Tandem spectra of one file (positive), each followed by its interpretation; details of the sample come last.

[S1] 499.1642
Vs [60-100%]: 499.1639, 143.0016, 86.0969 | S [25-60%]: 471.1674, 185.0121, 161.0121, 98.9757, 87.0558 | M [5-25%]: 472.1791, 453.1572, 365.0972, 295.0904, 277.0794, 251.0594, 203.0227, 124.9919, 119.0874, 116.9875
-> Fragments with one fitting formula: 87.0558 C3H7N2O+, 86.0969 C5H12N+. Eluted at 296 s.

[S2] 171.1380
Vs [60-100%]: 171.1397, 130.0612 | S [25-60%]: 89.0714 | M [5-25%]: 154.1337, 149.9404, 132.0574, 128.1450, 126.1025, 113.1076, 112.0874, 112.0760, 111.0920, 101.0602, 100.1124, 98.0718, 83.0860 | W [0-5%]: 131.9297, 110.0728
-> Best ion formula, uncertain: C10H19O2+. The call may need more than this one scan. Some main peaks are unassigned, so the spectrum may be mixed. Eluted at 343 s.

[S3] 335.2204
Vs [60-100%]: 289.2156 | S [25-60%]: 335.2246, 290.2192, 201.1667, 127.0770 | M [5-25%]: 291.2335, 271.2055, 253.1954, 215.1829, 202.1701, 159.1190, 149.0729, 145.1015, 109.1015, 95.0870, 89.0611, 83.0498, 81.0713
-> Best ion formula, uncertain: C20H31O4+. The call may need more than this one scan. Eluted at 322 s.

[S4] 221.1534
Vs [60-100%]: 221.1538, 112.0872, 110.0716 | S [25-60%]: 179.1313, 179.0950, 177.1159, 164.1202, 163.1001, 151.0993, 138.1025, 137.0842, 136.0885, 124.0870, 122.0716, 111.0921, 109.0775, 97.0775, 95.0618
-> Candidate ion formulas, none certain: C9H22ClN4+ 0.10. Eluted at 439 s.

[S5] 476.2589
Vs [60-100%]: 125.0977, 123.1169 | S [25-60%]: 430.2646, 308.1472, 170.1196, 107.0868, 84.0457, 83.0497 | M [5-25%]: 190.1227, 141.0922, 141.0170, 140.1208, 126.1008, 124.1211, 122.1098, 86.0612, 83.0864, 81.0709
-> Best ion formula, uncertain: C21H38N3O9+. This ion alone may not settle the call. Estimated probability 0.77. Eluted at 314 s.
Annotated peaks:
- 190.1227 C12H16NO+
- 141.0922 C8H13O2+
- 141.0170 C4H3N3O3+•
- 123.1169 C9H15+
- 107.0868 C8H11+
- 86.0612 C4H8NO+
- 83.0864 C6H11+
- 83.0497 C5H7O+
- 81.0709 C6H9+

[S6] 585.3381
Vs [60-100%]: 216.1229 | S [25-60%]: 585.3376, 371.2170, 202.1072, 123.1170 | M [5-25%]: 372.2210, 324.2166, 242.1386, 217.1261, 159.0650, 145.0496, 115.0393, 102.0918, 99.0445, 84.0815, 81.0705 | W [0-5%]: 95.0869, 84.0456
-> Best ion formula, uncertain: C29H49N2O10+. Estimated probability 0.58. Eluted at 262 s.
Annotated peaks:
- 585.3376 C29H49N2O10+ precursor
- 324.2166 C18H30NO4+
- 242.1386 C12H20NO4+
- 216.1229 C10H18NO4+
- 202.1072 C9H16NO4+
- 159.0650 C7H11O4+
- 145.0496 C6H9O4+
- 123.1170 C9H15+
- 115.0393 C5H7O3+
- 102.0918 C5H12NO+
- 99.0445 C5H7O2+
- 84.0815 C5H10N+
- 84.0456 C4H6NO+
- 81.0705 C6H9+

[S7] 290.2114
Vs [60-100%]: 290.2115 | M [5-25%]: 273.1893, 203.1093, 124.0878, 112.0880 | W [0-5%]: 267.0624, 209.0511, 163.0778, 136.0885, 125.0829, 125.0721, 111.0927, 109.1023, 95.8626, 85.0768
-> Likely formula C18H27NO2 ([M+H]+, ion C18H28NO2+). Eluted at 439 s.

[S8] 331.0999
Vs [60-100%]: 149.0597 | M [5-25%]: 331.0998, 207.1272, 197.0271, 165.1153, 161.0709, 124.0882, 105.0710, 105.0349 | W [0-5%]: 269.1929, 241.1971, 198.0303, 151.0764, 150.0646, 135.0819, 133.0667, 81.0710, 79.0553
-> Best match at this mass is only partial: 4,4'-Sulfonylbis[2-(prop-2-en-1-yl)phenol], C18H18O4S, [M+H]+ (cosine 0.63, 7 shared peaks). Eluted at 273 s.

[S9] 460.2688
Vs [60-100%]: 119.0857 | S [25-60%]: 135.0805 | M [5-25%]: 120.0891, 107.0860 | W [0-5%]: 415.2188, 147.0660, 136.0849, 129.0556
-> Fragments with one fitting formula: 119.0857 C9H11+, 107.0860 C8H11+. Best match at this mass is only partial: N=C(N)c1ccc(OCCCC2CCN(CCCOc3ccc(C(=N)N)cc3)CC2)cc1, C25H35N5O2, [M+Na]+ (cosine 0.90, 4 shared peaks). Eluted at 349 s.

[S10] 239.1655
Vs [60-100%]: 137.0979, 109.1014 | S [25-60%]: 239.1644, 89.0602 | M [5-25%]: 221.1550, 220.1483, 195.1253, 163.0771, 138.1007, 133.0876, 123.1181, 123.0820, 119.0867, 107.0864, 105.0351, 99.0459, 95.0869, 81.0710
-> Precursor loses H2O to 221.1550. Fragments with one fitting formula: 109.1014 C8H13+, 107.0864 C8H11+, 89.0602 C4H9O2+. Eluted at 268 s.

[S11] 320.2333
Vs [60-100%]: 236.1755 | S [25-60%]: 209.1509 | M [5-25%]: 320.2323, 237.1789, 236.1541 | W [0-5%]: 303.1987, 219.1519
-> Candidate ion formulas, none certain: C18H30N3O2+ 0.11. Eluted at 287 s.

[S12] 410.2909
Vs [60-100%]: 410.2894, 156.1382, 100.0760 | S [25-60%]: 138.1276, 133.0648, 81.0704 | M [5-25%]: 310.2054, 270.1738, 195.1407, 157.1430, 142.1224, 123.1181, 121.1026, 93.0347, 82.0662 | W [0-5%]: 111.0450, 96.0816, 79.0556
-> Candidate ion formulas, none certain: C23H40NO5+ 0.56. Under C23H40NO5+: main product ions: 156.1382 C9H18NO+, 142.1224 C8H16NO+, 138.1276 C9H16N+, 133.0648 C9H9O+, 123.1181 C9H15+, 100.0760 C5H10NO+, 93.0347 C6H5O+, 82.0662 C5H8N+, 81.0704 C6H9+. Eluted at 301 s.

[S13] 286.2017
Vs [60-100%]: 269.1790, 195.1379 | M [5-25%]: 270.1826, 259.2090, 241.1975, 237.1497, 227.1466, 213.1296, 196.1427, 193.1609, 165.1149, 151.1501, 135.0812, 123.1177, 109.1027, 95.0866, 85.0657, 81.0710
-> Precursor loses C3H9NO2 to 195.1379. Fragments with one fitting formula: 123.1177 C9H15+, 85.0657 C5H9O+. Eluted at 301 s.

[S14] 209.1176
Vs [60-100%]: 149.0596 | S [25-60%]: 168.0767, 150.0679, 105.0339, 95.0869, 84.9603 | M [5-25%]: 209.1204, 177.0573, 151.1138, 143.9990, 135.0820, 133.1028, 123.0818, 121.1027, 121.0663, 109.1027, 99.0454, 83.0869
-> Best ion formula, uncertain: C12H17O3+. A better scan would help confirm this. Eluted at 279 s.

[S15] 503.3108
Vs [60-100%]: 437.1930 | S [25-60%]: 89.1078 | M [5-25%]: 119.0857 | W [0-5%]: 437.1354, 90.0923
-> Fragments with one fitting formula: 119.0857 C9H11+, 89.1078 C4H13N2+. Eluted at 293 s.

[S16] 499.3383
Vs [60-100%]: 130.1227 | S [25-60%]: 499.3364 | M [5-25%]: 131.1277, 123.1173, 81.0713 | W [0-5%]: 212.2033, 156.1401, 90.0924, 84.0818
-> Fragments with one fitting formula: 130.1227 C7H16NO+, 123.1173 C9H15+. Candidate ion formulas, none certain: C26H47N2O7+ 0.11. Eluted at 265 s.

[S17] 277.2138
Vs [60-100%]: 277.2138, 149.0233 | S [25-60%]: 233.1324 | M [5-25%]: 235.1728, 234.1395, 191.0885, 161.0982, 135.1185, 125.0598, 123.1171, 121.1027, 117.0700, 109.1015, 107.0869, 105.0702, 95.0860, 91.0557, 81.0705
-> Ion formula C16H30NaO2+; adduct and structure open. This ion alone may not settle the call. Eluted at 318 s.

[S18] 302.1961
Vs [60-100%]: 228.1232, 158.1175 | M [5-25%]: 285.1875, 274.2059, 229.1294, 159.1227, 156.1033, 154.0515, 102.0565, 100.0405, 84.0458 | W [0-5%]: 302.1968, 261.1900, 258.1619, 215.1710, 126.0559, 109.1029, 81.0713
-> Candidate ion formulas, none certain: C15H28NO5+ 0.22. Eluted at 285 s.

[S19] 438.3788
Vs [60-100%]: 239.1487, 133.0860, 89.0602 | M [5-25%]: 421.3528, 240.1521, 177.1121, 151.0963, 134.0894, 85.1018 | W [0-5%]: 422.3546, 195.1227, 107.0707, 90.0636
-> Likely formula C23H48O6 ([M+NH4]+, ion C23H52NO6+). Estimated probability 0.90. Eluted at 339 s.
Annotated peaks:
- 421.3528 C23H49O6+ loss of NH3
- 239.1487 C10H23O6+ loss of C13H29N
- 195.1227 C8H19O5+
- 151.0963 C6H15O4+
- 85.1018 C6H13+
Chance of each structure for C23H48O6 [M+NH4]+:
- 2-[2-[2-[2-(2-tridecoxyethoxy)ethoxy]ethoxy]ethoxy]ethanol, CCCCCCCCCCCCCOCCOCCOCCOCCOCCO, p=13%
- CCCCCCCCCCCC(C)OCCOCCOCCOCCOCCO (in silico), p=8%
- CCCCCCCC(CCCCC)OCCOCCOCCOCCOCCO, p=3%
- something else, p=76%

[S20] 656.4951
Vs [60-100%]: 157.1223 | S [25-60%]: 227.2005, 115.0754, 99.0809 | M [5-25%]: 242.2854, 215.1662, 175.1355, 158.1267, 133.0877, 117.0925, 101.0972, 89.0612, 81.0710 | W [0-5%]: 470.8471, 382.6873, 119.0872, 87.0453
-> Likely formula C33H66O11 ([M+NH4]+, ion C33H70NO11+). Estimated probability 0.84. Eluted at 322 s.
Annotated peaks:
- 242.2854 C16H36N+
- 227.2005 C14H27O2+
- 157.1223 C9H17O2+
- 115.0754 C6H11O2+
- 101.0972 C6H13O+
- 99.0809 C6H11O+
- 81.0710 C6H9+
Chance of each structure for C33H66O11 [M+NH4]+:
- C=CCOCC(C)OCC(C)OCC(C)OCC(C)OCC(C)OCC(C)OCC(C)OCC(C)OCC(C)OCC(C)O (in silico), p=15%
- C=CCOC(C)COC(C)COC(C)COC(C)COC(C)COC(C)COC(C)COC(C)COC(C)COC(C)CO (in silico), p=5%
- something else, p=80%

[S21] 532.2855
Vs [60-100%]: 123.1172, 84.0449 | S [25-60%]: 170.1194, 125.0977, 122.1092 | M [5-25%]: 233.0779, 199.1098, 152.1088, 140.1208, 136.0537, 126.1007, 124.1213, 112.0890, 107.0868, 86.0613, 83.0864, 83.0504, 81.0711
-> Fragments with one fitting formula: 123.1172 C9H15+, 84.0449 C4H6NO+, 83.0864 C6H11+. Eluted at 327 s.

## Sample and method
Sample origin: Homo sapiens
Mass spectrometer: Q Exactive
Preparation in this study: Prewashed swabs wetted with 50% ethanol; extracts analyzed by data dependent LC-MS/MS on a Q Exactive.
Extract: 50% ethanol swab
Material: skin and surface swab
Study: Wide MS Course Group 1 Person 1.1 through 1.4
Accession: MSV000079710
